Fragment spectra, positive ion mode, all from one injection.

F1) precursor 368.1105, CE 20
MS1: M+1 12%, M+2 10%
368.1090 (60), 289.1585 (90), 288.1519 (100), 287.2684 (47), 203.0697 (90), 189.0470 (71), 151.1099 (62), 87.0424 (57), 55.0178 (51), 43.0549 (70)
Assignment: Neutral losses: SO3 to 288.1519. Low-mass fragments fit 87.0424 C4H7O2+, 55.0178 C3H3O+, 43.0549 C3H7+. No formula scored well. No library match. RT 743 s.

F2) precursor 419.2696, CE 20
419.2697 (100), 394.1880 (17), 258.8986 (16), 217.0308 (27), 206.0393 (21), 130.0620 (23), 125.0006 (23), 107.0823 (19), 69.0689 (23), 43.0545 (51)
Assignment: Low-mass fragments fit 69.0689 C5H9+, 43.0545 C3H7+. No formula scored well. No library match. The spectrum may be mixed. RT 743 s.

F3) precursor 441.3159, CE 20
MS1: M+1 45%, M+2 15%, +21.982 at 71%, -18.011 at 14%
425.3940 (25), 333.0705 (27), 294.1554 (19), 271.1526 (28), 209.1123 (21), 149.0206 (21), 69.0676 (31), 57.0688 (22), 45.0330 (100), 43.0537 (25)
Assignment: Low-mass fragments fit 69.0676 C5H9+, 45.0330 C2H5O+, 43.0537 C3H7+. No formula scored well. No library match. RT 743 s.

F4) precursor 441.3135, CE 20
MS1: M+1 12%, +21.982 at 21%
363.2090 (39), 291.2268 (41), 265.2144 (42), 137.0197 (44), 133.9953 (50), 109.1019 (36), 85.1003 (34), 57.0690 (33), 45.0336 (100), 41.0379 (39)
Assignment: Low-mass fragments fit 109.1019 C8H13+, 45.0336 C2H5O+, 41.0379 C3H5+. No formula scored well. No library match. RT 743 s.

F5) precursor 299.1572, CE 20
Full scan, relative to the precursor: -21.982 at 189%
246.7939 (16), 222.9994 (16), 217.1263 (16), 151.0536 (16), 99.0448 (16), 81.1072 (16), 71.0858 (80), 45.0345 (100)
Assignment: Best ion formula, uncertain: C17H24NaO3+. Another ion of the same compound would help confirm this. RT 744 s.

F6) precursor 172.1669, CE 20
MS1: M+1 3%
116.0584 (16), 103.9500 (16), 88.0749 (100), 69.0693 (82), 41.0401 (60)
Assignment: Best ion formula, uncertain: C10H22NO+. A better scan would help confirm this. RT 744 s.
Ranked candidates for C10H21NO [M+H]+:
- WS-23, CNC(=O)C(C)(C(C)C)C(C)C (14%)
- other (86%)

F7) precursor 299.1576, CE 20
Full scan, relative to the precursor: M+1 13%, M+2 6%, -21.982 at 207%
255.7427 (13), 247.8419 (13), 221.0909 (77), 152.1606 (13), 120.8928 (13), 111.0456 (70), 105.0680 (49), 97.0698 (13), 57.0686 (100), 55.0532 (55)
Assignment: Best ion formula, uncertain: C17H24NaO3+. Another ion of the same compound would help confirm this. RT 744 s.

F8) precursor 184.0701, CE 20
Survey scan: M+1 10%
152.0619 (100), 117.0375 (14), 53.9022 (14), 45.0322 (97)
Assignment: Ion formula C5H15NO4P+; adduct and structure open. Possibly formed in the source. Some main peaks are unassigned, so the spectrum may be mixed. RT 744 s.

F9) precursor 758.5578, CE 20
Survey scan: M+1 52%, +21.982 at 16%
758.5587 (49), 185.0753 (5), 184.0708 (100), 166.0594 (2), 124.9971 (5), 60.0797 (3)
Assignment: Likely the lipid PC 34:2 (C42H80NO8P, [M+H]+). A better scan would help confirm this. RT 745 s.

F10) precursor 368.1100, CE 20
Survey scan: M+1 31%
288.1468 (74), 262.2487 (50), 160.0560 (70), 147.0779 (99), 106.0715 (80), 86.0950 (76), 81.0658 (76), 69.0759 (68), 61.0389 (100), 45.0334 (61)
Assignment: Neutral losses: HPO3 to 288.1468. Low-mass fragments fit 86.0950 C5H12N+, 45.0334 C2H5O+. No formula scored well. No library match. RT 745 s.

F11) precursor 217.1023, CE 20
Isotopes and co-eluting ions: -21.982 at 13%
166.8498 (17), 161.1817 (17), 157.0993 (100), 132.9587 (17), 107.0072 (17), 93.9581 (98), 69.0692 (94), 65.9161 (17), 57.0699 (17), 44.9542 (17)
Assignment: Low-mass fragments fit 69.0692 C5H9+, 57.0699 C4H9+. No formula scored well. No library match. RT 745 s.

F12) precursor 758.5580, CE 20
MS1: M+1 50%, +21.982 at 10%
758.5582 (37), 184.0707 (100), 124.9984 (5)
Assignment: A weak lead: PC 34:2, C42H80NO8P, [M+H]+. A better scan would help confirm this. RT 745 s.

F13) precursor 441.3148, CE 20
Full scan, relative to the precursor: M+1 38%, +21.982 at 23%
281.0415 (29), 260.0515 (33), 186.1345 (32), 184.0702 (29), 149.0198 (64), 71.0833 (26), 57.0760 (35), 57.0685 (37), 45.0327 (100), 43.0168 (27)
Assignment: Low-mass fragments fit 57.0685 C4H9+, 45.0327 C2H5O+, 43.0168 C2H3O+. No formula scored well. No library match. RT 745 s.

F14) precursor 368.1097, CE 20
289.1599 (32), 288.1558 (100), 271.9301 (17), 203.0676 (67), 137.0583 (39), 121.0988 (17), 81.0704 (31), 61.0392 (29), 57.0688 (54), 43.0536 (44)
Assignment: Neutral losses: SO3 to 288.1558. Low-mass fragments fit 81.0704 C6H9+, 57.0688 C4H9+, 43.0536 C3H7+. No formula scored well. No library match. RT 745 s.

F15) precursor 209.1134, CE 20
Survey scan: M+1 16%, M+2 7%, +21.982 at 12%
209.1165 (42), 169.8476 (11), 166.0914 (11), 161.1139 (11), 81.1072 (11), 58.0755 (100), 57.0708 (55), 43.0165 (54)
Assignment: Best ion formula, uncertain: C12H17O3+. A better scan would help confirm this. RT 745 s.

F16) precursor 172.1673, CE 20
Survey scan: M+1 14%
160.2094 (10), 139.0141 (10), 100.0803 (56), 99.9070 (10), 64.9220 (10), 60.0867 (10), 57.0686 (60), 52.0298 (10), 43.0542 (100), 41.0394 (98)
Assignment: Best ion formula, uncertain: C10H22NO+. RT 745 s.

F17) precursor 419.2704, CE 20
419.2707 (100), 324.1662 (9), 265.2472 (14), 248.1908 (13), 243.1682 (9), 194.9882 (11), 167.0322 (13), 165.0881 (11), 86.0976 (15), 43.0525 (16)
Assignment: Low-mass fragments fit 86.0976 C5H12N+, 43.0525 C3H7+. Commonly read as 86.0976 (leucine or isoleucine immonium), though other structures fit. No formula scored well. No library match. The spectrum may be mixed. RT 745 s.

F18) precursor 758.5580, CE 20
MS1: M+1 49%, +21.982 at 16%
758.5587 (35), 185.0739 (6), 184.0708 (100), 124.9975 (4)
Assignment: Likely the lipid PC 34:2 (C42H80NO8P, [M+H]+). A better scan would help confirm this. RT 746 s.

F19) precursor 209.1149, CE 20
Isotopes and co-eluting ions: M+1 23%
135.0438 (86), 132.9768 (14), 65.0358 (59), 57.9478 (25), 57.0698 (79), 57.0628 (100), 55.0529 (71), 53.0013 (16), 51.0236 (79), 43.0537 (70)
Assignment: Ion formula C12H17O3+; adduct and structure open. A better scan would help confirm this. RT 746 s.

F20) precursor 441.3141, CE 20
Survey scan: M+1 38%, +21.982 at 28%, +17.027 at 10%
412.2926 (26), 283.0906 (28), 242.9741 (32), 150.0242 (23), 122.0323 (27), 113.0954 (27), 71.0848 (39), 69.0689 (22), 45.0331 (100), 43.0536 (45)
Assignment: Low-mass fragments fit 71.0848 C5H11+, 45.0331 C2H5O+, 43.0536 C3H7+. No formula scored well. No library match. RT 746 s.

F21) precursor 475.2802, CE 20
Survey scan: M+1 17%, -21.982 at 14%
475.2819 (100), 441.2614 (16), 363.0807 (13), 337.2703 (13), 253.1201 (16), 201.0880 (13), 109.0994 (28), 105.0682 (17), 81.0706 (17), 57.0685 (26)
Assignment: Low-mass fragments fit 81.0706 C6H9+, 57.0685 C4H9+. No formula scored well. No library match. RT 746 s.

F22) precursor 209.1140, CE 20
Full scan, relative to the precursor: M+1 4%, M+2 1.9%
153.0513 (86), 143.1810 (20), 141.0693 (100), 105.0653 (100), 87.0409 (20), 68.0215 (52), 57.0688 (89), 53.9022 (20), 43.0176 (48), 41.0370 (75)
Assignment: Neutral losses: C4H8 to 153.0513. Best ion formula, uncertain: C12H17O3+. A better scan would help confirm this. Some main peaks are unassigned, so the spectrum may be mixed. RT 746 s.

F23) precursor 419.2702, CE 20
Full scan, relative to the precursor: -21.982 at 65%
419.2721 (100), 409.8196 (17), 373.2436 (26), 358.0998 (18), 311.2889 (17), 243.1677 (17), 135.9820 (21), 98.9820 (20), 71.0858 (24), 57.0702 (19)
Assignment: Low-mass fragments fit 71.0858 C5H11+, 57.0702 C4H9+. No formula scored well. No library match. RT 746 s.

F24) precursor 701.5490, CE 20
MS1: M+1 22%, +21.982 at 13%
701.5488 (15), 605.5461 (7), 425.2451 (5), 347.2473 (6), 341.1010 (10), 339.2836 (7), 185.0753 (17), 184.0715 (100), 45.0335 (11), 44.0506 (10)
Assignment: Lipid SM 34:2;O2 (C39H77N2O6P, [M+H]+); chains and positions are not fixed. A better scan would help confirm this. RT 747 s.

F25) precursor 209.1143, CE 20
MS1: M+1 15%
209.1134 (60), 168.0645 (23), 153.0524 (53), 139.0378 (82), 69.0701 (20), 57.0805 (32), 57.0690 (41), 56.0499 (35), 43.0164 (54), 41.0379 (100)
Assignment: Neutral losses: C4H8 to 153.0524. Low-mass fragments fit 57.0690 C4H9+, 43.0164 C2H3O+, 41.0379 C3H5+. No formula scored well. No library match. RT 747 s.

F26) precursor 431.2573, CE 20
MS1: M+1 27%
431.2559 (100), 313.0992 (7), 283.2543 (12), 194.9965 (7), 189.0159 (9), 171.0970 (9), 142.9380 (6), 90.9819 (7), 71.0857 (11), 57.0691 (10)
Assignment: Low-mass fragments fit 71.0857 C5H11+, 57.0691 C4H9+. No formula scored well. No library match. RT 747 s.

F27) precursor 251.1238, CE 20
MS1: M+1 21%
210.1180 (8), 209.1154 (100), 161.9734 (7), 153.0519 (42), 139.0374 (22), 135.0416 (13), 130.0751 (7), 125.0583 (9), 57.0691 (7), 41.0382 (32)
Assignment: Neutral losses: C2H2O to 209.1154. Likely formula C14H18O4 ([M+H]+, ion C14H19O4+). RT 747 s.

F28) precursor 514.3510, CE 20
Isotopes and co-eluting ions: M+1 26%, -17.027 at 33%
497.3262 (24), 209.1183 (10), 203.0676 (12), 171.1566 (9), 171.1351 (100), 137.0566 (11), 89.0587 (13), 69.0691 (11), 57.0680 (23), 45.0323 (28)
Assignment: Neutral losses: NH3 to 497.3262. Best ion formula, uncertain: C24H52NO10+. This spectrum alone may not be enough to confirm it. RT 748 s.
Ranked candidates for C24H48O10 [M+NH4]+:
- CCCCCCCC(=O)OCCOCCOCCOCCOCCOCCOCCOCCO (31%)
- CCCCC(CC)C(=O)OCCOCCOCCOCCOCCOCCOCCOCCO (3%)
- other (66%)

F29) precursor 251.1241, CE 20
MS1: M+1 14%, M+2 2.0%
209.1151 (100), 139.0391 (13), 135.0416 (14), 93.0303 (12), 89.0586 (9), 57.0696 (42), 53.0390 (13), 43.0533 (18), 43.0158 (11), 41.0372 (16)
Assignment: Neutral losses: C2H2O to 209.1151. Likely formula C14H18O4 ([M+H]+, ion C14H19O4+). A better scan would help confirm this. RT 748 s.

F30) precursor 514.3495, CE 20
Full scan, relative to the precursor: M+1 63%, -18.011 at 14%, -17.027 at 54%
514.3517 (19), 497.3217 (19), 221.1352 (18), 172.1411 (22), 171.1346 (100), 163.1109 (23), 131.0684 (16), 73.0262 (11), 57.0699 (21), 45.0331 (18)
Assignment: Neutral losses: NH3 to 497.3217. Low-mass fragments fit 73.0262 C3H5O2+, 57.0699 C4H9+, 45.0331 C2H5O+. No formula scored well. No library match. RT 748 s.

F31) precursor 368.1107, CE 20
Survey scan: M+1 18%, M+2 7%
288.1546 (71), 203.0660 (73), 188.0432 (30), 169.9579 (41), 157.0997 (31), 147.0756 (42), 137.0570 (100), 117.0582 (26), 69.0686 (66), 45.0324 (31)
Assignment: Neutral losses: SO3 to 288.1546. Low-mass fragments fit 69.0686 C5H9+, 45.0324 C2H5O+. No formula scored well. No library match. RT 748 s.

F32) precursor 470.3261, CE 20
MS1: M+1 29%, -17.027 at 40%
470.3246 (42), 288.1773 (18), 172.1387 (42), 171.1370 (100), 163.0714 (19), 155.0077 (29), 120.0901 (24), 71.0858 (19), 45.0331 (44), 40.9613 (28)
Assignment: Low-mass fragments fit 71.0858 C5H11+, 45.0331 C2H5O+. No formula scored well. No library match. RT 749 s.

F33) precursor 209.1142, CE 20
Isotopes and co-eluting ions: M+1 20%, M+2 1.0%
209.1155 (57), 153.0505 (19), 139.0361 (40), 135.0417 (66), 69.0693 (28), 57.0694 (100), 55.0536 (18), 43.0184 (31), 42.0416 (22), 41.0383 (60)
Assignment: Neutral losses: C4H8 to 153.0505. Likely formula C12H16O3 ([M+H]+, ion C12H17O3+). RT 749 s.

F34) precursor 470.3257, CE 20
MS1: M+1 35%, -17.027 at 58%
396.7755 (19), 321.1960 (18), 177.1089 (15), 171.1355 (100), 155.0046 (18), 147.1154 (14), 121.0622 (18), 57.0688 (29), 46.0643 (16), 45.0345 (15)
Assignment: Low-mass fragments fit 57.0688 C4H9+, 46.0643 C2H8N+, 45.0345 C2H5O+. No formula scored well. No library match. RT 749 s.

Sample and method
Species: Homo sapiens
Acquired on: Bruker TIMS tof MS
Extract: FASP filtrate
Material: urine
This injection: chromatography: Reversed phase; Bruker Intensity Solo 1.8 C18-2 (2.1 × 100 mm 1.8 μm 90 Å); factor: Metabolite peak Area
Dataset: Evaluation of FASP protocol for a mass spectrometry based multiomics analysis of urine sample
